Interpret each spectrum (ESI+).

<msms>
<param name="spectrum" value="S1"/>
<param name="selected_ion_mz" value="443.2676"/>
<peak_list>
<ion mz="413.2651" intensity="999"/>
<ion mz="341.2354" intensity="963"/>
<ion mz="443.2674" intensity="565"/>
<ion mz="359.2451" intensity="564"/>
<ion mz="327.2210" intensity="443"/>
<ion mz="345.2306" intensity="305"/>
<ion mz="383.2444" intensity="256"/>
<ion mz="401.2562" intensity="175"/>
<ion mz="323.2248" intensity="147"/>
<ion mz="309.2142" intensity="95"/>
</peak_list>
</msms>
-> Neutral losses: C2H2O to 401.2562, C2H4O2 to 383.2444. No formula scored well. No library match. Elutes at 3.2 min.

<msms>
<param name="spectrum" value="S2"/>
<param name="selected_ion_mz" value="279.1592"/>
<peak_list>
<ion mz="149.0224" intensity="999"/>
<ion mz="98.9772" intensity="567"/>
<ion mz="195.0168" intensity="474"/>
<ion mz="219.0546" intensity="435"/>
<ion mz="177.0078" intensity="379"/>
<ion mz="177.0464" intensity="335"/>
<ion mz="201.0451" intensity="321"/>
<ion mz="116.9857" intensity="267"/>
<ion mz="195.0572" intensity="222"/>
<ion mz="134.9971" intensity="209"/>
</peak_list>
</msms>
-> Ion C16H23O4+, likely [M+H]+ of C16H22O4; structure open. Some main peaks are unassigned, so the spectrum may be mixed. Elutes at 3.6 min.

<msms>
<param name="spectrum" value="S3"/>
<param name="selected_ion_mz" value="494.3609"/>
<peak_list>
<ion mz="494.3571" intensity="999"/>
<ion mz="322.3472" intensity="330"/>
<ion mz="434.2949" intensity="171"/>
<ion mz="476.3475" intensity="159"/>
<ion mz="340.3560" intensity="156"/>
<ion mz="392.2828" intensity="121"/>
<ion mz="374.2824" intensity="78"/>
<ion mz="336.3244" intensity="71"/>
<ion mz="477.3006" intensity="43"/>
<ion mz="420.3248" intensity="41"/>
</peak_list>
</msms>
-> A weak lead: LPE O-20:1, C25H52NO6P, [M+H]+. This scan alone may not settle the call. Elutes at 3.9 min.
Fragment ions: 494.3571 C25H53NO6P+ (precursor) | 476.3475 C25H51NO5P+ (loss of H2O) | 420.3248 C22H47NO4P+ (loss of C3H6O2) | 374.2824 C20H41NO3P+ | 340.3560 C22H46NO+ | 336.3244 C22H42NO+ | 322.3472 C22H44N+

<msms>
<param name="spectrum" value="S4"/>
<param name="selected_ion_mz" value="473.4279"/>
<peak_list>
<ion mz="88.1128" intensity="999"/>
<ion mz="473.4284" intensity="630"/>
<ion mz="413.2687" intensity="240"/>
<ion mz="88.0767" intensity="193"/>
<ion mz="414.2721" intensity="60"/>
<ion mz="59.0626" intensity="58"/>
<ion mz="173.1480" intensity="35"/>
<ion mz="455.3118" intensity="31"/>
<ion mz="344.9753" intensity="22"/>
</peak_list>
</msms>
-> Small ions: 88.1128 C5H14N+, 88.0767 C4H10NO+. No formula scored well. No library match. Elutes at 3.4 min.

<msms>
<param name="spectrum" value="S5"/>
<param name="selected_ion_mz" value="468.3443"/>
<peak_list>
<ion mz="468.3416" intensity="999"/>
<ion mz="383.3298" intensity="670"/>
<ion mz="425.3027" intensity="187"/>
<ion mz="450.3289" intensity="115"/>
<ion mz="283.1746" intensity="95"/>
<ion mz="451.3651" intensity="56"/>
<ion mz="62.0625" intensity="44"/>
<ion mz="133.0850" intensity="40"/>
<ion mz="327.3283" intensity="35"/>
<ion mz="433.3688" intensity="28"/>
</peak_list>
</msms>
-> Ion formula C23H51NO6P+; adduct and structure open. This scan alone may not settle the call. Elutes at 3.0 min.

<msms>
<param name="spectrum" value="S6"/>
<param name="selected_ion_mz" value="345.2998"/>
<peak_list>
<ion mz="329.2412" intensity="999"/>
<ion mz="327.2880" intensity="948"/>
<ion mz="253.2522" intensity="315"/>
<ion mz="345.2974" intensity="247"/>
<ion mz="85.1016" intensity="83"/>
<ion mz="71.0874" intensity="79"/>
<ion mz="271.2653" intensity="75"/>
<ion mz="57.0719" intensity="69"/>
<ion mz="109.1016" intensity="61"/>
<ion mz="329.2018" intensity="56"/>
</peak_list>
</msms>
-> Ion formula C20H41O4+; adduct and structure open. Likely class: Glycerolipids. Elutes at 3.2 min.
Fragment ions: 345.2974 C20H41O4+ (precursor) | 327.2880 C20H39O3+ (loss of H2O) | 253.2522 C17H33O+ (loss of C3H8O3) | 109.1016 C8H13+ | 85.1016 C6H13+

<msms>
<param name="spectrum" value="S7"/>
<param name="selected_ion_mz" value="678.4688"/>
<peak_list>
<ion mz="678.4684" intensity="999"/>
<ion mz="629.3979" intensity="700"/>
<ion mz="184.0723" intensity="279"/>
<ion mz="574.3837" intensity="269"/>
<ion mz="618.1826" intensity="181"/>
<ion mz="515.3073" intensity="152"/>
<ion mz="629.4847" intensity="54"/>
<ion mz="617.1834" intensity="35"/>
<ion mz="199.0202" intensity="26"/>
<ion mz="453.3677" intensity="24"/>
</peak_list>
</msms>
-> Ion formula probably C35H69NO9P+. This scan alone may not settle the call. Elutes at 3.2 min.

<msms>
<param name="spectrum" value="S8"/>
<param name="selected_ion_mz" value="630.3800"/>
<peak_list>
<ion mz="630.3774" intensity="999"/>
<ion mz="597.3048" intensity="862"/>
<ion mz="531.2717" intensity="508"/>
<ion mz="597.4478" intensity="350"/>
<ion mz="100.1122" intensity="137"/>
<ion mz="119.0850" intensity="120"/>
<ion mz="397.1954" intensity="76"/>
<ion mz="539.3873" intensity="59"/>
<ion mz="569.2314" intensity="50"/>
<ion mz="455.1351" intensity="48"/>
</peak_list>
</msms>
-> Small ions: 119.0850 C9H11+, 100.1122 C6H14N+. No formula scored well. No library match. Elutes at 2.9 min.

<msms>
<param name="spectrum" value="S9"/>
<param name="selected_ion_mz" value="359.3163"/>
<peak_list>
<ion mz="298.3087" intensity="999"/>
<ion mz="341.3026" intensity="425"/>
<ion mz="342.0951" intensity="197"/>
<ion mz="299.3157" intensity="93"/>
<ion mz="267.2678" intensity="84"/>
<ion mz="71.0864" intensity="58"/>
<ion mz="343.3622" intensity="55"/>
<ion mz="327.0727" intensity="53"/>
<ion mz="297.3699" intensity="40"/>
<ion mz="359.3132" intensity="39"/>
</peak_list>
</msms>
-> Ion formula C21H43O4+; adduct and structure open. This scan alone may not settle the call. Elutes at 3.7 min.

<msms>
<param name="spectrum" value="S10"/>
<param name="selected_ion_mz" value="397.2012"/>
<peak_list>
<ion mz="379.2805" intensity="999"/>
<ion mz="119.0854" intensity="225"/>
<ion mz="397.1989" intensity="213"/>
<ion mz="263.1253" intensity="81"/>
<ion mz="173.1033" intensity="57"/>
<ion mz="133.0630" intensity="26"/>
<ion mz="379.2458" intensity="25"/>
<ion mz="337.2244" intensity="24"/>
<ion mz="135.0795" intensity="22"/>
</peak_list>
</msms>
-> Ion formula C24H29O5+; adduct and structure open. This scan alone may not settle the call. Some main peaks are unassigned, so the spectrum may be mixed. Elutes at 3.0 min.

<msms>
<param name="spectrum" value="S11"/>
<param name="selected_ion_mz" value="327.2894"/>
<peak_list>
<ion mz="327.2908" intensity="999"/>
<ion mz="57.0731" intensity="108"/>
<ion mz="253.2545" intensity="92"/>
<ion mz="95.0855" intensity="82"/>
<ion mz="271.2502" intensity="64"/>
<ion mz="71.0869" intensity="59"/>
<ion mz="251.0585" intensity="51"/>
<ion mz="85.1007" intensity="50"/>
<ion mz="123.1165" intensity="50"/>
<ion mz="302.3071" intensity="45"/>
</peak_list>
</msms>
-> Ion formula C20H39O3+; adduct and structure open. Elutes at 3.2 min.

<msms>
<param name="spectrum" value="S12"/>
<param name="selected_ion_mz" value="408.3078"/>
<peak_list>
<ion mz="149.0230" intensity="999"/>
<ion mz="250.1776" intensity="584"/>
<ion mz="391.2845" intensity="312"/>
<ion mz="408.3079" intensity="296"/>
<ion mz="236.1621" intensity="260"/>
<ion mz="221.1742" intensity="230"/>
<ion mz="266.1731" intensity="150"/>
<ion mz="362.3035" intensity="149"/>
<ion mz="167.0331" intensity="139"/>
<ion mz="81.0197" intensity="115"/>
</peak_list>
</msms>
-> Ion formula probably C24H42NO4+. This scan alone may not settle the call. Elutes at 3.4 min.
Chance of each structure for C24H38O4 [M+NH4]+: Bis(2-ethylhexyl) terephthalate, CCCCC(CC)COC(=O)c1ccc(C(=O)OCC(CC)CCCC)cc1 (29%) | bis(2-ethylhexyl) benzene-1,3-dicarboxylate, CCCCC(CC)COC(=O)c1cccc(C(=O)OCC(CC)CCCC)c1 (7%) | dioctyl benzene-1,4-dicarboxylate, CCCCCCCCOC(=O)c1ccc(C(=O)OCCCCCCCC)cc1 (4%) | bis(6-methylheptyl) benzene-1,3-dicarboxylate, CC(C)CCCCCOC(=O)c1cccc(C(=O)OCCCCCC(C)C)c1 (3%) | dioctyl benzene-1,3-dicarboxylate, CCCCCCCCOC(=O)c1cccc(C(=O)OCCCCCCCC)c1 (3%) | other (54%)
Fragment ions: 408.3079 C24H42NO4+ (precursor) | 391.2845 C24H39O4+ (loss of NH3) | 362.3035 C23H40NO2+ (loss of CH2O2) | 221.1742 C11H25O4+ | 167.0331 C8H7O4+ | 149.0230 C8H5O3+

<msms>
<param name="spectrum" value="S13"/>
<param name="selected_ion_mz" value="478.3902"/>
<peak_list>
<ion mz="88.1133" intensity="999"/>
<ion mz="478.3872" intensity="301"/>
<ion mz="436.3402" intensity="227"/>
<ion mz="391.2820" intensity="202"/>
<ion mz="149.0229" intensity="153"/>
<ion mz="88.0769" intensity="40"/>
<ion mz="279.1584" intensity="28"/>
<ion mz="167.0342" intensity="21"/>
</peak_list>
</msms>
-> Ion formula probably C29H52NO4+. Elutes at 3.8 min.

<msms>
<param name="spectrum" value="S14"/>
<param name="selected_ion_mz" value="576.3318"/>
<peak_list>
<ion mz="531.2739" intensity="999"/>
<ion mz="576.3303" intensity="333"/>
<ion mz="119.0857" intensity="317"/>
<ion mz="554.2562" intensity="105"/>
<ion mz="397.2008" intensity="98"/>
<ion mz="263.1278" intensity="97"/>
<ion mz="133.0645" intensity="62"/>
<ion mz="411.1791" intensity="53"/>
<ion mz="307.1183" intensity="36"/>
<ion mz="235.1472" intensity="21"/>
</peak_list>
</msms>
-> Neutral losses: C2H7N to 531.2739. Small ions: 119.0857 C9H11+. Candidate ion formulas, none certain: C35H46NO6+, score 0.18; C28H51NO9P+, score 0.08. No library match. Elutes at 3.1 min.

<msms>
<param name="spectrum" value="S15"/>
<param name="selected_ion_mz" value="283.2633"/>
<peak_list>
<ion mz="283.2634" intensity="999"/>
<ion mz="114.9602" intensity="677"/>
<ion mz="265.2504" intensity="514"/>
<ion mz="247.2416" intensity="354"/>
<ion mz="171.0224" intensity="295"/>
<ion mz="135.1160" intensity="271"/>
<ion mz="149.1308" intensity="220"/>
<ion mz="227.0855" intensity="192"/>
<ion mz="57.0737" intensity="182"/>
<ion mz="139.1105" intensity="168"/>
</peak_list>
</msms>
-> Ion formula C18H35O2+; adduct and structure open. This scan alone may not settle the call. Elutes at 3.1 min.

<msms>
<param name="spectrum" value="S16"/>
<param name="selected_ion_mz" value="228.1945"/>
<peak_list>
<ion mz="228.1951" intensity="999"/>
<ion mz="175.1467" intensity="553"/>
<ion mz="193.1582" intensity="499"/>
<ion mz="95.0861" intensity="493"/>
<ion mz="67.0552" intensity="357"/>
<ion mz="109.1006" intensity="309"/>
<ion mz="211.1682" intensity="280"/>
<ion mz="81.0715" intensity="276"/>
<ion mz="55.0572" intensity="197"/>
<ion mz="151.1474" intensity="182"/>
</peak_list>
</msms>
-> Ion formula C13H26NO2+; adduct and structure open. Likely class: Fatty Acyls. Elutes at 3.3 min.
Fragment ions: 228.1951 C13H26NO2+ (precursor) | 211.1682 C13H23O2+ (loss of NH3) | 193.1582 C13H21O+ (loss of H2O + NH3) | 151.1474 C11H19+ (loss of C2H7NO2) | 109.1006 C8H13+ | 95.0861 C7H11+ | 67.0552 C5H7+

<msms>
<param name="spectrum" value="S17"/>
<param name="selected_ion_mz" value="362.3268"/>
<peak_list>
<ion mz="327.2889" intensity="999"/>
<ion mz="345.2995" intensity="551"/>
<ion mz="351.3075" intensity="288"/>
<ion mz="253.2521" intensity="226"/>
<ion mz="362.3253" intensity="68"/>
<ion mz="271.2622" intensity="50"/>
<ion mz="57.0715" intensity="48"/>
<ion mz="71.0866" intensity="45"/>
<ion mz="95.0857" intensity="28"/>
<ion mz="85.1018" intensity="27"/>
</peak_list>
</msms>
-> Probably MG 17:0, C20H40O4, as [M+NH4]+. Elutes at 3.2 min.
Fragment ions: 362.3253 C20H44NO4+ (precursor) | 345.2995 C20H41O4+ (loss of NH3) | 327.2889 C20H39O3+ (loss of H2O + NH3) | 271.2622 C17H35O2+ (loss of C3H9NO2) | 253.2521 C17H33O+ | 71.0866 C5H11+

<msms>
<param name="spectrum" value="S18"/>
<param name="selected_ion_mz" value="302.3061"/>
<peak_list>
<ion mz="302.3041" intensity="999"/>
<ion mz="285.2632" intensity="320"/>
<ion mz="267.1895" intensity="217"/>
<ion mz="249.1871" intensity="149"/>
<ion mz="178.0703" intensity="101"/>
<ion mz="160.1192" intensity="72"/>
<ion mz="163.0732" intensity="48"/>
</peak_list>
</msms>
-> Ion formula probably C18H40NO2+. Elutes at 3.2 min.

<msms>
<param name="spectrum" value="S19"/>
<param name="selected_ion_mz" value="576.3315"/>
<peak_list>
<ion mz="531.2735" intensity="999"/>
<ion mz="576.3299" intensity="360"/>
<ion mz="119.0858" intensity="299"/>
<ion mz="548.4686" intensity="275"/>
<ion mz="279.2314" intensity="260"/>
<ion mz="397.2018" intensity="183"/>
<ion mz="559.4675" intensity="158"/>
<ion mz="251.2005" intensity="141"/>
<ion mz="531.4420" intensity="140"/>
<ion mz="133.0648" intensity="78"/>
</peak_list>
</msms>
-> Neutral losses: C2H7N to 531.2735. Small ions: 119.0858 C9H11+. Candidate ion formulas, none certain: C35H46NO6+, score 0.10; C28H51NO9P+, score 0.09. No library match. Elutes at 3.6 min.

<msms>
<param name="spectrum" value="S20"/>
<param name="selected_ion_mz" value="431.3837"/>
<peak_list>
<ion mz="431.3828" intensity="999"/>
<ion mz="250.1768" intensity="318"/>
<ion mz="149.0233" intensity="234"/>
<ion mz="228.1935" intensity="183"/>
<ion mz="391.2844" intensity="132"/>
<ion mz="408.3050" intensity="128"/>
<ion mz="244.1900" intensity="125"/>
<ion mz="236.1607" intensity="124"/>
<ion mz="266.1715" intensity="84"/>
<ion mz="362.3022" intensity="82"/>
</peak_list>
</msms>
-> No formula scored well. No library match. Elutes at 3.4 min.

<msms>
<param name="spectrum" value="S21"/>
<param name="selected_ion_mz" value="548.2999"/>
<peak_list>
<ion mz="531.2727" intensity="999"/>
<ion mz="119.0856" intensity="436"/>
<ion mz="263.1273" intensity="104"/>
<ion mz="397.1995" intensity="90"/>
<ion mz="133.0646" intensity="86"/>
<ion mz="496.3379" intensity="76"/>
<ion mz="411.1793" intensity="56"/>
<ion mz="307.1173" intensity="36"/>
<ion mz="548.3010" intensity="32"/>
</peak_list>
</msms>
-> Ion C33H42NO6+, likely [M+NH4]+ of C33H38O6; structure open. Elutes at 3.0 min.
Fragment ions: 548.3010 C33H42NO6+ (precursor) | 531.2727 C33H39O6+ (loss of NH3) | 411.1793 C24H27O6+ | 397.1995 C24H29O5+ | 263.1273 C15H19O4+ | 133.0646 C9H9O+ | 119.0856 C9H11+

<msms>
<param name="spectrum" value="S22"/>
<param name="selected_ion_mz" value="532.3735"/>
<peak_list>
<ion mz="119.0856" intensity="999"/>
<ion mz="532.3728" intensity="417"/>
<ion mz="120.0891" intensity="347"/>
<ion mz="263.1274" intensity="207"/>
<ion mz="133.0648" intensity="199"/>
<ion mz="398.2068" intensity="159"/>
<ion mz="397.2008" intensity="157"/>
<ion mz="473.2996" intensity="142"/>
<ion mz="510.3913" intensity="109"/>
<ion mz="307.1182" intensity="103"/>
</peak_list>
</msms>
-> Neutral losses: C3H9N to 473.2996. Small ions: 119.0856 C9H11+. No formula scored well. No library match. Elutes at 2.9 min.

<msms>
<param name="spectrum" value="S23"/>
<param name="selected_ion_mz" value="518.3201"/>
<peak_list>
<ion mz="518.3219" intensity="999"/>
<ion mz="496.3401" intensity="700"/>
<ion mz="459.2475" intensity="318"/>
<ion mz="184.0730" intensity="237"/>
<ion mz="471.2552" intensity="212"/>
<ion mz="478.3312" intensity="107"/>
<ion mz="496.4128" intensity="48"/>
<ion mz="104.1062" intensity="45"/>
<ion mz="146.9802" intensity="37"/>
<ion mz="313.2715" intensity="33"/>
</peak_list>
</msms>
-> Ion formula C24H50NNaO7P+; adduct and structure open. Elutes at 3.2 min.

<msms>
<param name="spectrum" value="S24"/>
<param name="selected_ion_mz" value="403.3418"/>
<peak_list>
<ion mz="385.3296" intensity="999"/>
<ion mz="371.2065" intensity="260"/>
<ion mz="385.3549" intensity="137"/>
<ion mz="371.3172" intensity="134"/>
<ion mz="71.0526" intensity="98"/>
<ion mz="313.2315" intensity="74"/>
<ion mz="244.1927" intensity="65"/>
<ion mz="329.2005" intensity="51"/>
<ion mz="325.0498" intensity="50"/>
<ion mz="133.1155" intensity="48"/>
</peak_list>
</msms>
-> Neutral losses: H2O to 385.3296, CH4O to 371.3172. Candidate ion formulas, none certain: C23H47O5+, score 0.83. The first would be C23H46O5 as [M+H]+. Assuming C23H47O5+: fragments: 385.3296 C23H45O4+, 371.3172 C22H43O4+. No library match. Elutes at 3.5 min.

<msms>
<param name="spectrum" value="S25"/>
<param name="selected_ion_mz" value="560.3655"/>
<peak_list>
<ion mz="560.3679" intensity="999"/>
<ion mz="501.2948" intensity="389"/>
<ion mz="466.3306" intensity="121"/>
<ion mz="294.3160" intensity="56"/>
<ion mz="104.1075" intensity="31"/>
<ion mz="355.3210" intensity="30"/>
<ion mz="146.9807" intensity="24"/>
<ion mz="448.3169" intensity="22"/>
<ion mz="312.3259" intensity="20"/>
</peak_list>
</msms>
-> Ion C27H56NNaO7P+, likely [M+Na]+ of C27H56NO7P; structure open. Elutes at 2.9 min.
Fragment ions: 560.3679 C27H56NNaO7P+ (precursor) | 501.2948 C24H47NaO7P+ (loss of C3H9N) | 466.3306 C23H49NO6P+ (loss of C4H7NaO) | 355.3210 C22H43O3+ | 312.3259 C20H42NO+ | 294.3160 C20H40N+ | 146.9807 C2H5NaO4P+ | 104.1075 C5H14NO+

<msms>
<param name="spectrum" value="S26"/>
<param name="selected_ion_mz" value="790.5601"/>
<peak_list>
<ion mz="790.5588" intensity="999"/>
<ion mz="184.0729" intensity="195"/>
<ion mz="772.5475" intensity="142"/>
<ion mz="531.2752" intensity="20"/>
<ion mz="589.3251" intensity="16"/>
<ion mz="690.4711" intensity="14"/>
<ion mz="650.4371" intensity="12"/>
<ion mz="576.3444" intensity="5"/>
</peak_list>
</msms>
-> Ion formula probably C42H81NO10P+. Likely class: Glycerophospholipids. Elutes at 3.6 min.
Fragment ions: 790.5588 C42H81NO10P+ (precursor) | 772.5475 C42H79NO9P+ (loss of H2O) | 690.4711 C36H69NO9P+ | 650.4371 C33H65NO9P+ | 184.0729 C5H15NO4P+

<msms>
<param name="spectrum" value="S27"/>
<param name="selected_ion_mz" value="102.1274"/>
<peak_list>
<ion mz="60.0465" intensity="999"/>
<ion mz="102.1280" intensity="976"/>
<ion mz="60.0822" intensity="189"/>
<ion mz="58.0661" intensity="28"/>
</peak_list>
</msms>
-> Ion formula probably C6H16N+. Elutes at 3.3 min.

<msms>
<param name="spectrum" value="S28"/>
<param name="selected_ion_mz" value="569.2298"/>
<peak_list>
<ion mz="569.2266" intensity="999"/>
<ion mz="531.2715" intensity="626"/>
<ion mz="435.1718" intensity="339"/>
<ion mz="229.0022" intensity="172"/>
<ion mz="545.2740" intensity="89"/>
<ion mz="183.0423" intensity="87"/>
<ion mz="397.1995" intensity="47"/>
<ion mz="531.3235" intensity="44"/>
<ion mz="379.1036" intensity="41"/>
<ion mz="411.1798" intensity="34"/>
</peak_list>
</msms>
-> Ion formula probably C33H38KO6+. Another ion of the same compound would help confirm this. Elutes at 3.1 min.

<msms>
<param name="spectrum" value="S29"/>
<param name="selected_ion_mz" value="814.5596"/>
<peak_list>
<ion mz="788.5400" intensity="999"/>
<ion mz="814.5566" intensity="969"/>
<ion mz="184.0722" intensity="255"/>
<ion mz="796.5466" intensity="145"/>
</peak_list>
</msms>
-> Probably PC 36:4;O2, C44H80NO10P, as [M+H]+. Elutes at 3.8 min.
Fragment ions: 814.5566 C44H81NO10P+ (precursor) | 796.5466 C44H79NO9P+ (loss of H2O) | 788.5400 C42H79NO10P+ (loss of C2H2) | 184.0722 C5H15NO4P+

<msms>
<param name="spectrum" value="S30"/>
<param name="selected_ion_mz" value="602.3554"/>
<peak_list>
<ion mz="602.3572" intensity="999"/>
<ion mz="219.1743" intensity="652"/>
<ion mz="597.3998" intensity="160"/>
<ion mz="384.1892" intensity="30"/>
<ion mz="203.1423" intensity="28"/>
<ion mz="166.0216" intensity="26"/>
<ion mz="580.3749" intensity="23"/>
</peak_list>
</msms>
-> [M+Na]+ of C34H49N3O5, probably Cn1c(=O)n(Cc2cc(C(C)(C)C)c(O)c(C(C)(C)C)c2)c(=O)n(Cc2cc(C(C)(C)C)c(O)c(C(C)(C)C)c2)c1=O. Likely class: Benzene and substituted derivatives. Elutes at 3.2 min.
Chance of each structure for C34H49N3O5 [M+Na]+: Cn1c(=O)n(Cc2cc(C(C)(C)C)c(O)c(C(C)(C)C)c2)c(=O)n(Cc2cc(C(C)(C)C)c(O)c(C(C)(C)C)c2)c1=O (77%) | other (23%)
Fragment ions: 602.3572 C34H49N3NaO5+ (precursor) | 219.1743 C15H23O+ from *Cc1cc(C(C)(C)C)c(O)c(C(C)(C)C)c1 | 203.1423 C14H19O+ | 166.0216 C4H5N3NaO3+

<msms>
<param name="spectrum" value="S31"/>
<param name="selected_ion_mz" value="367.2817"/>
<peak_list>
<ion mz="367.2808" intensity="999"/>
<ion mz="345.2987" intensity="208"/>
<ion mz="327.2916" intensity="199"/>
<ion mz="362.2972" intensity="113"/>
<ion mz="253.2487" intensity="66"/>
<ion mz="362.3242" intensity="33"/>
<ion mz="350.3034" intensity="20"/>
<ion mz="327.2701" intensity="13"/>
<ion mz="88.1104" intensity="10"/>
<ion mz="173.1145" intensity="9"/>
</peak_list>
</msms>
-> Ion formula C20H40NaO4+; adduct and structure open. Another ion of the same compound would help confirm this. Elutes at 3.4 min.

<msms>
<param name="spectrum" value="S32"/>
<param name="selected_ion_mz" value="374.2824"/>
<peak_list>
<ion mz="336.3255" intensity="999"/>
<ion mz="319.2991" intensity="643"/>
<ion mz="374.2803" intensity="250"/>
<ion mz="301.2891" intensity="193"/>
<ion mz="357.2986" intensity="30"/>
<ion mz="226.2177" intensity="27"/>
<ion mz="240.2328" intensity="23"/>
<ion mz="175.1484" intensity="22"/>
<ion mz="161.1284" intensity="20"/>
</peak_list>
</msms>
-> Ion formula probably C22H41KNO+. Another ion of the same compound would help confirm this. Elutes at 3.9 min.

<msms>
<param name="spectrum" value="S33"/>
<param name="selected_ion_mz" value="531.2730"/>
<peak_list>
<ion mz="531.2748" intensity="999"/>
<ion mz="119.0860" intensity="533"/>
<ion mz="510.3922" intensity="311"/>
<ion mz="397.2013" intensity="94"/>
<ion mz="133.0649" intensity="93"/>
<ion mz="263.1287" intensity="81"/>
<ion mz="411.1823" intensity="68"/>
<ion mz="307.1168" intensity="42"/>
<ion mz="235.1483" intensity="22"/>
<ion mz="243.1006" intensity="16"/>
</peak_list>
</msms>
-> Ion formula probably C33H39O6+. Another ion of the same compound would help confirm this. Elutes at 2.9 min.
Fragment ions: 531.2748 C33H39O6+ (precursor) | 411.1823 C24H27O6+ | 397.2013 C24H29O5+ | 307.1168 C16H19O6+ | 263.1287 C15H19O4+ | 235.1483 C18H19+ | 133.0649 C9H9O+ | 119.0860 C9H11+

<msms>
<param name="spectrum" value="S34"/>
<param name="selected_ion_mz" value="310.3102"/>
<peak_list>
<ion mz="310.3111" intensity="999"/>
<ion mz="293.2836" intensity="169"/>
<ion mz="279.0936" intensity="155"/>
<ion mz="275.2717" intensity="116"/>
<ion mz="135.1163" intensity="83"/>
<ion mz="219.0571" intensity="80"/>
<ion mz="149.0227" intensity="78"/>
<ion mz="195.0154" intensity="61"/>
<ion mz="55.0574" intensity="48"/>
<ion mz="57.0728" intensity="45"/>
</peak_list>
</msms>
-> Ion formula C20H40NO+; adduct and structure open. Elutes at 3.6 min.

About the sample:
Organism: Mus musculus
Treatment: maternal Mediterranean high-fat diet, no BPA
Time: 10 months
Material: plasma
Study: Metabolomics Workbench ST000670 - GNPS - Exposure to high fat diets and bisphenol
